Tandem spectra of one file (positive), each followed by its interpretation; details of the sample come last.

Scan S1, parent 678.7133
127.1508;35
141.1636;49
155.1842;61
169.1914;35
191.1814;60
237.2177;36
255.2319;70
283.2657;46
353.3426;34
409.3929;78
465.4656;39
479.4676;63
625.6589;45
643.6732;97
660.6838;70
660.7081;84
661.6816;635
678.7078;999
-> Precursor loses H2O to 660.7081. Tentative formulas, best first: C45H92NO2+, score 0.62. The first would be C45H88O2 as [M+NH4]+. Under C45H92NO2+: main product ions: 661.6816 C45H89O2+, 643.6732 C45H87O+, 465.4656 C31H61O2+, 353.3426 C23H45O2+, 283.2657 C18H35O2+, 255.2319 C16H31O2+, 141.1636 C10H21+. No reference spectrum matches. Observed at 9.8 min.

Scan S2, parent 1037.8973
184.0732;122 "C5H15NO4P+"
373.2131;11
391.1661;6
647.5004;9 "C36H72O7P+"
709.4083;5
709.4293;14
735.4666;10
781.6538;29
843.7498;5
843.8268;10
873.6856;10
875.6462;14
1037.8947;999 "C62H122N2O7P+ precursor"
-> Ion C62H122N2O7P+, likely [M+NH4]+ of C62H118NO7P; structure open. Estimated probability 0.75. Observed at 9.9 min.

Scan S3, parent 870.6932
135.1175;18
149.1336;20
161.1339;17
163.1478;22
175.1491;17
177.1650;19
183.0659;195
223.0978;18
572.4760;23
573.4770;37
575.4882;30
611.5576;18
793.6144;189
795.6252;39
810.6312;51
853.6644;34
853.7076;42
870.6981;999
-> Low-mass fragments fit 161.1339 C12H17+, 149.1336 C11H17+, 135.1175 C10H15+. No confident formula. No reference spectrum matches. Observed at 9.9 min.

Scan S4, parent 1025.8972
184.0731;140 "C5H15NO4P+"
769.6566;48 "C45H90N2O5P+"
1025.8918;999 "C61H122N2O7P+ precursor"
-> Tentatively CCCCCCCCCCCCCC=CC(OC(=O)CCCCCCCCCCCCC)C(COP(=O)(O)OCC[N+](C)(C)C)NC(=O)CCCCCCCCCCCCCCCCCCCCCCC or a related isomer (C61H122N2O7P, [M]+). Likely class: Organonitrogen compounds. Estimated probability 0.52. Observed at 9.9 min.

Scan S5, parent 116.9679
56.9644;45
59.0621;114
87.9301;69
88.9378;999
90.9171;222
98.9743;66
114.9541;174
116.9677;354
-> Likely inorganic or metal-containing ion. Estimated probability 0.80. Observed at 10.0 min.

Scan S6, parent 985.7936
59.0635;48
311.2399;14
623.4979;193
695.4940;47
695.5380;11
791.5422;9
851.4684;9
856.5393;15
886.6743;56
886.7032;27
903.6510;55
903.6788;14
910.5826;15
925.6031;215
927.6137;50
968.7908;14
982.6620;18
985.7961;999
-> The ion is C63H105N2O6+. This ion alone may not settle the call. Observed at 10.0 min.

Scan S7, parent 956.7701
262.2526;91 "C18H32N+"
264.2700;15
280.2607;19
598.5862;23
610.5891;83
611.5002;55 "C40H67O4+"
623.4910;24
628.5997;999
635.5153;11
637.5120;28
874.6949;94 "C56H92NO6+ loss of C6H10"
888.6736;12
938.8310;10
939.7322;23
956.7649;409 "C62H102NO6+ precursor"
-> Ion formula probably C62H102NO6+. Observed at 10.1 min.

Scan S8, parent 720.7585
141.1645;49 "C10H21+"
169.1946;49 "C12H25+"
184.0698;45
227.2091;48
255.2284;81
297.2767;87
311.2910;82
353.3426;50 "C23H45O2+"
381.3639;77
395.4119;71
423.4247;55
451.4458;45
579.5275;89
579.5663;56
605.5410;143
685.7205;177 "C48H93O+ loss of H2O + NH3"
703.7315;556 "C48H95O2+ loss of NH3"
720.7624;999 "C48H98NO2+ precursor"
-> Ion formula probably C48H98NO2+. Estimated probability 0.52. Observed at 10.2 min.

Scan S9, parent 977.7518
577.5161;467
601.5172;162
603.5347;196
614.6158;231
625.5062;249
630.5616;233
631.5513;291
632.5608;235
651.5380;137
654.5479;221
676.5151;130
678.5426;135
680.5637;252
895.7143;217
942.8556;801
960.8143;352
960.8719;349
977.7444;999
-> The ion is C63H102NaO6+. This ion alone may not settle the call. Observed at 10.4 min.

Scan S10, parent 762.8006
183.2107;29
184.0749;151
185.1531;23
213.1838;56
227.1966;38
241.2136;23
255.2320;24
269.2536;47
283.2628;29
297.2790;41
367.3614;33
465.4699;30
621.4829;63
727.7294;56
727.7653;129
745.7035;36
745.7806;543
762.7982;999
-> Precursor loses NH3 to 745.7806, H2O + NH3 to 727.7653. No confident formula. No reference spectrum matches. Observed at 10.5 min.

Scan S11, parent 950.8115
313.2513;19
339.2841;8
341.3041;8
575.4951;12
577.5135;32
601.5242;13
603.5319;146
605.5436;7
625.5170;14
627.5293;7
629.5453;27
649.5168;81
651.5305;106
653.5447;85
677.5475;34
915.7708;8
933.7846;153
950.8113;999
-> The ion is C61H108NO6+. Observed at 10.5 min.

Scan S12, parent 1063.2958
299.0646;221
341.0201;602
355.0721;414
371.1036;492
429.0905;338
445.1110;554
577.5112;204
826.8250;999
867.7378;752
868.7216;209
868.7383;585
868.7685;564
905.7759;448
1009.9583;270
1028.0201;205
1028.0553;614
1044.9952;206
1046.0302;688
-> Likely siloxane background ion. A better scan would help confirm this. Estimated probability 0.93. Observed at 10.5 min.

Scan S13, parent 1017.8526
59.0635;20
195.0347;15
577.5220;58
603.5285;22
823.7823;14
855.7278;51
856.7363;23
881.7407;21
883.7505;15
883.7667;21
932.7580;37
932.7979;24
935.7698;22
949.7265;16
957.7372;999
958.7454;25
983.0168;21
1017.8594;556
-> Ion formula probably C65H113N2O6+. This ion alone may not settle the call. Much of the strong signal is not assigned to this ion. Observed at 10.7 min.

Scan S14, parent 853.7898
313.2657;9
549.4875;9
550.4920;19
551.4917;54
552.5019;105 "C34H66NO4+"
553.5034;175
554.5116;121 "C34H68NO4+"
565.5172;22 "C36H69O4+"
566.5164;11
577.5095;17
577.5372;11
578.5170;138
579.5225;305
580.5272;243 "C36H70NO4+"
581.5401;32
582.5352;19
607.5599;21
853.7913;999 "C52H105N2O6+ precursor"
-> Ion formula probably C52H105N2O6+. This ion alone may not settle the call. Estimated probability 0.52. Observed at 10.7 min.

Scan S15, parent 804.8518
185.1557;24
197.2286;23
227.1993;32 "C14H27O2+"
241.2138;34
255.2345;24
269.2531;24
283.2625;36 "C18H35O2+"
297.2831;28
311.3008;29
689.6457;64
745.4700;75
769.8207;34 "C54H105O+ loss of H2O + NH3"
786.6154;23
786.8270;60
787.5458;23
787.7487;119
787.8260;385 "C54H107O2+ loss of NH3"
804.8524;999 "C54H110NO2+ precursor"
-> Ion formula probably C54H110NO2+. Estimated probability 0.54. Observed at 10.8 min.

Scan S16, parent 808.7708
184.0736;128 "C9H12O4+•"
507.4685;40
509.4939;180 "C33H65O3+"
521.4544;90
535.5049;999
537.5223;771 "C35H69O3+"
549.4866;112
549.5090;34
563.5392;573 "C37H71O3+"
565.5504;160
577.5181;53
623.5010;47
748.5396;65
748.5736;88
749.4932;53
775.5536;40
791.7409;211
808.7712;643 "C51H102NO5+ precursor"
-> The ion is C51H102NO5+. A better scan would help confirm this. Estimated probability 0.91. Observed at 10.8 min.

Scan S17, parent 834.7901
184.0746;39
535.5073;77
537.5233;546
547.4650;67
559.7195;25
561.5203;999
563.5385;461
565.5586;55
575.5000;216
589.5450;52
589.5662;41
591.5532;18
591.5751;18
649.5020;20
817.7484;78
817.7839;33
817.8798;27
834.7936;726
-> The ion is C53H104NO5+. Observed at 10.9 min.

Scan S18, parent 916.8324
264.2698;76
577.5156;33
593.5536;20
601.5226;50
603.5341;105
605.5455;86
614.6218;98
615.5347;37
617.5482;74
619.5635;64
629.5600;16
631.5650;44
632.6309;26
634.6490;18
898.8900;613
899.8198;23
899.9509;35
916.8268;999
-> The ion is C58H110NO6+. Observed at 10.9 min.

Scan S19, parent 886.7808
537.5227;48 "C35H69O3+"
561.5326;24
563.5349;65
565.5529;13 "C37H73O3+"
578.5396;15 "C41H70O+•"
579.5312;34 "C37H71O4+"
581.5389;21
587.5406;51 "C39H71O3+"
589.5471;141 "C38H71NO3+•"
591.5723;49 "C39H75O3+"
599.5071;19 "C39H67O4+"
601.5278;27
606.5565;14
607.5531;22
613.5530;127 "C41H73O3+"
627.5352;16 "C41H71O4+"
869.7966;119
886.7858;999 "C56H104NO6+ precursor"
-> Ion formula probably C56H104NO6+. Likely class: Glycerolipids. Estimated probability 0.76. Observed at 10.9 min.

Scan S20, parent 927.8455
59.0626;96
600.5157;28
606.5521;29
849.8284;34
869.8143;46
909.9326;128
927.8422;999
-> Ion formula probably C59H111N2O5+. This ion alone may not settle the call. Observed at 10.9 min.

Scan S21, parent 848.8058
549.4877;70 "C35H65O4+"
549.5285;171 "C36H69O3+"
551.4847;76
551.5392;559 "C36H71O3+"
561.5110;96 "C36H67NO3+•"
563.5295;175
565.5448;96
575.5041;491
575.5379;314 "C38H71O3+"
577.5391;113
577.5598;352 "C38H73O3+"
589.5208;65
589.5549;292 "C39H73O3+"
591.5734;79 "C39H75O3+"
831.7670;293
831.8499;182
831.8857;291
848.8043;999 "C54H106NO5+ precursor"
-> Ion formula probably C54H106NO5+. Likely class: Glycerolipids. Estimated probability 0.77. Observed at 10.9 min.

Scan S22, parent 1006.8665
577.5240;135 "C37H69O4+"
605.5469;423
607.5542;282
633.5776;106 "C39H78NaO4+"
661.6097;999
663.6487;72 "C47H83O+"
707.5945;75 "C45H80NaO4+"
735.6337;114
812.5352;115
812.7878;180
812.8254;92
924.7962;363
946.5373;86
946.8201;99 "C60H109NNaO5+ loss of C3H8O"
988.9574;76
989.8293;76
989.8671;107
989.9048;88
-> Ion formula probably C63H117NNaO6+. This ion alone may not settle the call. Estimated probability 0.68. Observed at 11.1 min.

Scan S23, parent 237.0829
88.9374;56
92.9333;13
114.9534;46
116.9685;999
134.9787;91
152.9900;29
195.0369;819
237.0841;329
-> Reads as calcium adduct ion (CaC8H21O3S+). Estimated probability 0.93. Observed at 11.2 min.

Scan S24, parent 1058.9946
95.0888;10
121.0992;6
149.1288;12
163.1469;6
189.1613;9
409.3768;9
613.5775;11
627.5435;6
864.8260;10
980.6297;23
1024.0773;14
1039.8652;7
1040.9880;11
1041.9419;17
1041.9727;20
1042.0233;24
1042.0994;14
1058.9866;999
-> Precursor loses NH3 to 1041.9727, H2O to 1040.9880. No confident formula. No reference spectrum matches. Observed at 11.3 min.

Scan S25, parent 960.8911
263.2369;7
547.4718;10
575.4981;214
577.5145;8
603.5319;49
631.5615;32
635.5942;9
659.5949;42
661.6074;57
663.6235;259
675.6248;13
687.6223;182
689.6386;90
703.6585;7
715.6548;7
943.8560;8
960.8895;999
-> The ion is C61H118NO6+. A better scan would help confirm this. Observed at 11.4 min.

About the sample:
Organism: Mus musculus
Sample metadata: health: diabetic; method: positive ion mode; material: Kidney; genotype: db/db diabetic
Dataset: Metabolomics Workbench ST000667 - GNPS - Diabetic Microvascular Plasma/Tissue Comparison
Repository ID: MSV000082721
